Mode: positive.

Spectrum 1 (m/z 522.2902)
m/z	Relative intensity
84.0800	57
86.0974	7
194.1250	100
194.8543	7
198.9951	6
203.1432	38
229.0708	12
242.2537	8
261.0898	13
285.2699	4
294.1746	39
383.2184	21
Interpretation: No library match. Formula: undetermined. Fragments with one fitting formula: 86.0974 C5H12N+, 84.0800 C5H10N+. Possible markers: 84.0800 (lysine or pipecolate immonium). tR 1182 s.

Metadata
Source: Nocardia sp.
MS platform: 6530A Q-TOF LC/MS
Preparation in this study: Bacterial extracts at 300 ng/uL, 2 uL injection, reverse phase C18 LC, positive electrospray ionization on an Agilent 6530A Q-TOF.
Latitude and longitude as deposited: 26.59 N, 102.03 W
Strain: CC216A
Dataset: Mexican Actinobacterial Isolates
Keywords: Streptomyces, Nocardia, Natural products
